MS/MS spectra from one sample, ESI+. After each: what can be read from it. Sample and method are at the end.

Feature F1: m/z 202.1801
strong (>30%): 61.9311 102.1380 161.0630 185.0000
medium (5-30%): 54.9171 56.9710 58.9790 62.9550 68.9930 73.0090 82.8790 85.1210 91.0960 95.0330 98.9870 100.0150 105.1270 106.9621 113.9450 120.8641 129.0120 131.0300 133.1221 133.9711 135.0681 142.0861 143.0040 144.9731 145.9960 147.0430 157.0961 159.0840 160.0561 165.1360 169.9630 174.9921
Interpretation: Best ion formula, uncertain: C11H24NO2+. Some main peaks are unassigned, so the spectrum may be mixed. RT 5.2 min.

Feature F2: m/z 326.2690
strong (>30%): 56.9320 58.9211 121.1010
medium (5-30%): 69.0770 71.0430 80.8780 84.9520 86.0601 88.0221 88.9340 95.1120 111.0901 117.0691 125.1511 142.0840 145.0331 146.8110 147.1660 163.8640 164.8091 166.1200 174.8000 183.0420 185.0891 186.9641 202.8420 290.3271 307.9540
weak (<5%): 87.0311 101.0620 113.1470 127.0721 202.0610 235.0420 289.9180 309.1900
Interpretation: Best ion formula, uncertain: C19H36NO3+. Some main peaks are unassigned, so the spectrum may be mixed. RT 5.3 min.

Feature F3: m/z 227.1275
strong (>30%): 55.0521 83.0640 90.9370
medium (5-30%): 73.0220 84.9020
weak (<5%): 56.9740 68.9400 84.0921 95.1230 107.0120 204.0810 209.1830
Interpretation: The ion is C12H19O4+. A better scan would help confirm this. Some main peaks are unassigned, so the spectrum may be mixed. RT 5.3 min.

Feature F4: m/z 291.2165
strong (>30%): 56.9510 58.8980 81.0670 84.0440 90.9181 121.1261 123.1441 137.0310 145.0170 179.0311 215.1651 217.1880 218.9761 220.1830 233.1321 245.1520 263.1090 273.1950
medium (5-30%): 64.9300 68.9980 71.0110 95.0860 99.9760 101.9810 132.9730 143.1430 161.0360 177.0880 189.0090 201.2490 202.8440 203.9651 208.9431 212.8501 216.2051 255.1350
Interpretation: No confident formula. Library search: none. RT 5.3 min.

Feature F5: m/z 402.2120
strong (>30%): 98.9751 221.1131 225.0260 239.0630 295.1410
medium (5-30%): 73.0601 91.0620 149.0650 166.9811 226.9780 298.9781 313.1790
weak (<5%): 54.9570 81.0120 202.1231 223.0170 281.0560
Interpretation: Likely siloxane background ion. A better scan would help confirm this. RT 5.3 min.

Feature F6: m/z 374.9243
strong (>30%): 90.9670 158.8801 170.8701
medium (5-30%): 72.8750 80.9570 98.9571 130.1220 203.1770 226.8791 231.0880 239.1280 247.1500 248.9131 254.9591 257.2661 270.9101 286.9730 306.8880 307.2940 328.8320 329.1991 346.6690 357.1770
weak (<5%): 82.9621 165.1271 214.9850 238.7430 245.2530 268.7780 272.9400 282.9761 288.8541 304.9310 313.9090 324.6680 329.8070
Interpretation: Likely inorganic or metal-containing ion. RT 5.2 min.

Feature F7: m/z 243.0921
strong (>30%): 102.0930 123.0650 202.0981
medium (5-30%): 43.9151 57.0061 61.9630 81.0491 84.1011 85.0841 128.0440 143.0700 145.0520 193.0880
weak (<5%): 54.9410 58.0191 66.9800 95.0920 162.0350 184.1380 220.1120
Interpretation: No confident formula. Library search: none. RT 5.3 min.

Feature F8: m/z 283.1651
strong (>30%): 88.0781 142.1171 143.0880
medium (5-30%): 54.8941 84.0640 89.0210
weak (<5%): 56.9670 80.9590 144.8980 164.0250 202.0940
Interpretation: Best ion formula, uncertain: C14H23N2O4+. A better scan would help confirm this. Some main peaks are unassigned, so the spectrum may be mixed. RT 5.3 min.

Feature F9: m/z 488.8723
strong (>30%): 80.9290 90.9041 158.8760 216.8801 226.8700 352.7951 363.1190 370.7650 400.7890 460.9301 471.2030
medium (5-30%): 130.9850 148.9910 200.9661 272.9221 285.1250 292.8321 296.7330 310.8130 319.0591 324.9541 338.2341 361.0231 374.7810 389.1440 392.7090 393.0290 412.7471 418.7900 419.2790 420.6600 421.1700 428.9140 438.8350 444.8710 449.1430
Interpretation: Likely inorganic or metal-containing ion. RT 5.3 min.

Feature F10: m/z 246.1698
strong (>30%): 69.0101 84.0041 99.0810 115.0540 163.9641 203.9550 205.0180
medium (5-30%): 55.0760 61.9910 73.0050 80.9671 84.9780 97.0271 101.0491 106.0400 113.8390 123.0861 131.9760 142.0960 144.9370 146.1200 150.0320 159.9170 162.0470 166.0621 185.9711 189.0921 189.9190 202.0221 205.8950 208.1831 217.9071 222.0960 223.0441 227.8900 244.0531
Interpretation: Best ion formula, uncertain: C12H24NO4+. Some main peaks are unassigned, so the spectrum may be mixed. RT 5.3 min.

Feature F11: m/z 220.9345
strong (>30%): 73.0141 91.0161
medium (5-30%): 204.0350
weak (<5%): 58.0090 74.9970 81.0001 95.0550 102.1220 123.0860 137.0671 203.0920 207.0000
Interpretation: Likely siloxane background ion. A better scan would help confirm this. RT 5.3 min.

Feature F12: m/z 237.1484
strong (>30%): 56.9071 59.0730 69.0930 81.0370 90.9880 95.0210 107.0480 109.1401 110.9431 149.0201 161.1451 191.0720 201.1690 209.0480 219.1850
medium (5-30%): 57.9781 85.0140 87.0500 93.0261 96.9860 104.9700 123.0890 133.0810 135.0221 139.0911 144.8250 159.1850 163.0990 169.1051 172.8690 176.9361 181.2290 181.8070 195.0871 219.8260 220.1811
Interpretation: No confident formula. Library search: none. RT 5.2 min.

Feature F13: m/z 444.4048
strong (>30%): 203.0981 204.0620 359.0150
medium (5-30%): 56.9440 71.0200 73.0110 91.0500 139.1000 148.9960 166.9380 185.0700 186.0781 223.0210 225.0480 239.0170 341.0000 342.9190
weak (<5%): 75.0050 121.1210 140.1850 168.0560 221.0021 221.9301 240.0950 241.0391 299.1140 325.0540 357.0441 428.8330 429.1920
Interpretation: The ion is C26H54NO4+. A better scan would help confirm this. Some main peaks are unassigned, so the spectrum may be mixed. RT 5.2 min.

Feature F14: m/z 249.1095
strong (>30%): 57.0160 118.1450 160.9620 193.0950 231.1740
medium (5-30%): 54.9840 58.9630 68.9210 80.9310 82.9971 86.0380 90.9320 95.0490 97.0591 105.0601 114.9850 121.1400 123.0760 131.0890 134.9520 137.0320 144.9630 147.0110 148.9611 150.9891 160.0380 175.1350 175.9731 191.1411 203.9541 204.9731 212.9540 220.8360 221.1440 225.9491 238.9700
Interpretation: The ion is C12H18NaO4+. Another ion of the same compound would help confirm this. Some main peaks are unassigned, so the spectrum may be mixed. RT 5.3 min.

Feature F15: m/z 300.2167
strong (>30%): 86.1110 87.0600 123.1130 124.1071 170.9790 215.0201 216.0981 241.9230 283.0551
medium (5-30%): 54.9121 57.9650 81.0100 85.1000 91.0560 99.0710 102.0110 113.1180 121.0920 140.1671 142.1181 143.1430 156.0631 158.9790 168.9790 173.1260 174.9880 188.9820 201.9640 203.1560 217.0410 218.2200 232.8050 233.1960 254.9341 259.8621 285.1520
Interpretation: Best ion formula, uncertain: C16H30NO4+. A better scan would help confirm this. Some main peaks are unassigned, so the spectrum may be mixed. RT 5.2 min.

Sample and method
Source: Homo sapiens
Acquired on: Orbitrap Eclipse
Preparation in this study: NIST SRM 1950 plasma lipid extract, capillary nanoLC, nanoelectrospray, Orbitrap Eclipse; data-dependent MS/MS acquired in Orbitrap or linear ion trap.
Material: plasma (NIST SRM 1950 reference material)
Method: MS/MS in quadrupole linear ion trap
Dataset: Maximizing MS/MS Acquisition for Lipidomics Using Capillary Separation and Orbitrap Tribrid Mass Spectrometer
Keywords: lipidomics, nanoLC, tribrid instrument
